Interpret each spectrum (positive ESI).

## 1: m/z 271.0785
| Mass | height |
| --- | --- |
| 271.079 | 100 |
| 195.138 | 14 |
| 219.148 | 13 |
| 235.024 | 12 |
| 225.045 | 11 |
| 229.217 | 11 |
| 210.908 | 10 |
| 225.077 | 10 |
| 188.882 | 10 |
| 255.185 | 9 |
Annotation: The ion is C10H16NaO7+. This ion alone may not settle the call. tR 167 s.

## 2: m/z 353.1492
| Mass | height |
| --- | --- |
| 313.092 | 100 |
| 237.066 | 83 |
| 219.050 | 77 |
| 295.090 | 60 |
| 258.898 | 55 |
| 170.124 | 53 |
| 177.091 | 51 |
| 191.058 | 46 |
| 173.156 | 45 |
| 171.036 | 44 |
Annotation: Best ion formula, uncertain: C20H21N2O4+. A better scan would help confirm this. Some main peaks are unassigned, so the spectrum may be mixed. tR 179 s.

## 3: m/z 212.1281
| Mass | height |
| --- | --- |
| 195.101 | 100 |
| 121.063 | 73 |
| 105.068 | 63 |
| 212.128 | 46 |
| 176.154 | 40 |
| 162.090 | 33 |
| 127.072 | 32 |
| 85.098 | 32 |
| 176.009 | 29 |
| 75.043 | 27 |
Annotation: C11H18NO3+; most likely C11H17NO3 as [M+H]+. No structure assigned. Some main peaks are unassigned, so the spectrum may be mixed. tR 191 s.

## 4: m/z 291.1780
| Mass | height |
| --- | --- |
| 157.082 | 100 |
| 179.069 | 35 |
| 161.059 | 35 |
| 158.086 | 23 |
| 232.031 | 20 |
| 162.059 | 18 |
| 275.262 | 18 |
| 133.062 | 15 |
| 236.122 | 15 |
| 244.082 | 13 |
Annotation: Best ion formula, uncertain: C12H28NaO6+. This ion alone may not settle the call. Some main peaks are unassigned, so the spectrum may be mixed. tR 160 s.

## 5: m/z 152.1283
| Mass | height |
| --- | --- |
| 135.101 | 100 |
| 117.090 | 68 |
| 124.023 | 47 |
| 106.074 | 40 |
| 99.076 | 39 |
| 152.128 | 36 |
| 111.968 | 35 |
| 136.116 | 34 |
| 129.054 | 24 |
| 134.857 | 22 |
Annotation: Best ion formula, uncertain: C6H18NO3+. A better scan would help confirm this. Some main peaks are unassigned, so the spectrum may be mixed. tR 190 s.

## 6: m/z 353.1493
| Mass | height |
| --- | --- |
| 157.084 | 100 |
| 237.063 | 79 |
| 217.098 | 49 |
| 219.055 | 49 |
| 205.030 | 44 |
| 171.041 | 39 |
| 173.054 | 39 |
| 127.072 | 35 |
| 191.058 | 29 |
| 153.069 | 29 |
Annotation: Best ion formula, uncertain: C20H21N2O4+. A better scan would help confirm this. tR 190 s.

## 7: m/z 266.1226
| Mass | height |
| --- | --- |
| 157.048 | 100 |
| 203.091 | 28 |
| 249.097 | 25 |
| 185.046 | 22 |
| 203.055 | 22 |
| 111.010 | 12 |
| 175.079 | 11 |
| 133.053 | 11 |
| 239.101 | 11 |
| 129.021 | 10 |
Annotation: Neutral losses: NH3 to 249.097. No formula scored well. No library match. tR 168 s.

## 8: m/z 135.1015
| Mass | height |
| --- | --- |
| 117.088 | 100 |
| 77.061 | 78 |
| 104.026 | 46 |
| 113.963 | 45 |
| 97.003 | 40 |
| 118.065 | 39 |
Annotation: The ion is C6H15O3+. A better scan would help confirm this. tR 184 s.

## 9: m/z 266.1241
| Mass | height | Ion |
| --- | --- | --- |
| 157.050 | 100 | C7H9O4+ |
| 129.018 | 62 | C5H5O4+ |
| 175.060 | 40 | C7H11O5+ |
| 203.093 | 39 | C9H15O5+ |
| 203.056 | 35 | C8H11O6+ |
| 157.016 | 31 |  |
| 237.061 | 29 |  |
| 213.080 | 25 |  |
| 85.067 | 23 |  |
| 138.055 | 23 |  |
Annotation: Best ion formula, uncertain: C10H20NO7+. This ion alone may not settle the call. tR 170 s.

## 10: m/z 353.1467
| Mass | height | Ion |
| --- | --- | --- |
| 219.055 | 100 |  |
| 191.058 | 45 |  |
| 237.057 | 42 |  |
| 173.046 | 39 |  |
| 307.146 | 39 | C19H19N2O2+ |
| 237.104 | 32 | C15H13N2O+ |
| 172.036 | 31 |  |
| 307.964 | 28 |  |
| 237.018 | 27 |  |
| 157.079 | 26 |  |
Annotation: Best ion formula, uncertain: C20H21N2O4+. A better scan would help confirm this. tR 164 s.

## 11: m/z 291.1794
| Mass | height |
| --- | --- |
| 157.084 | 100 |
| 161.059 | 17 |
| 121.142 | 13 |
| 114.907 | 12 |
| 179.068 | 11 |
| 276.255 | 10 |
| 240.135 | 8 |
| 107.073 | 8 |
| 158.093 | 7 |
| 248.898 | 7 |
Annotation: Formula candidates: C15H23N4O2+, score 0.08. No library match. tR 177 s.

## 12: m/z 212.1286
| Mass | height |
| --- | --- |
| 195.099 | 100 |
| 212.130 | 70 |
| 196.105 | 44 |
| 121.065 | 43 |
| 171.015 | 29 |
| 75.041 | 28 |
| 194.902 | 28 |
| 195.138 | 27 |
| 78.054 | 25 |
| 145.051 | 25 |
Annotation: Neutral losses: C3H9NO2 to 121.065. Fragments with one fitting formula: 78.054 C2H8NO2+. No formula scored well. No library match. tR 189 s.

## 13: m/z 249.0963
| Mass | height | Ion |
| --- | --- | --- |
| 157.049 | 100 | C7H9O4+ |
| 175.063 | 26 |  |
| 203.090 | 15 | C9H15O5+ |
| 203.060 | 13 |  |
| 158.052 | 12 |  |
| 223.089 | 7 |  |
| 129.015 | 7 |  |
| 105.014 | 7 |  |
| 186.046 | 7 |  |
| 117.091 | 6 | C6H13O2+ |
Annotation: C10H17O7+; most likely C10H16O7 as [M+H]+. No structure assigned. A better scan would help confirm this. tR 171 s.
Chance of each structure for C10H16O7 [M+H]+: 5-ethoxy-3-ethoxycarbonyl-3-hydroxy-5-oxopentanoic acid, CCOC(=O)CC(O)(CC(=O)O)C(=O)OCC (0.13); CCOC(=O)CC(O)(CC(=O)OCC)C(=O)O (0.03); none of these (0.84)

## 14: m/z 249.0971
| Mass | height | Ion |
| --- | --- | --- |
| 157.049 | 100 | C7H9O4+ |
| 203.092 | 44 | C9H15O5+ |
| 185.043 | 21 | C8H9O5+ |
| 158.052 | 19 |  |
| 223.080 | 16 | C8H15O7+ |
| 175.061 | 15 | C7H11O5+ |
| 203.053 | 14 | C8H11O6+ |
| 157.014 | 12 |  |
| 147.081 | 10 |  |
| 115.042 | 9 |  |
Annotation: C10H17O7+; most likely C10H16O7 as [M+H]+. No structure assigned. A better scan would help confirm this. tR 168 s.
Chance of each structure for C10H16O7 [M+H]+: 5-ethoxy-3-ethoxycarbonyl-3-hydroxy-5-oxopentanoic acid, CCOC(=O)CC(O)(CC(=O)O)C(=O)OCC (0.13); CCOC(=O)CC(O)(CC(=O)OCC)C(=O)O (0.03); none of these (0.84)

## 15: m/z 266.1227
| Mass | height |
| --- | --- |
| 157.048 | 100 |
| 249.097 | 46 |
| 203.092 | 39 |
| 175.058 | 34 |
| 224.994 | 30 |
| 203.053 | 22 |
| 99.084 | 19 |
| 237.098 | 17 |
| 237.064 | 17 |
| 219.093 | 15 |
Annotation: Best ion formula, uncertain: C10H20NO7+. Some main peaks are unassigned, so the spectrum may be mixed. tR 171 s.

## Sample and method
Source given for the study: Homo sapiens
Acquired on: maXis
Method: UPLC-Q-TOF maXis positive mode
Material: personal beauty product
Dataset: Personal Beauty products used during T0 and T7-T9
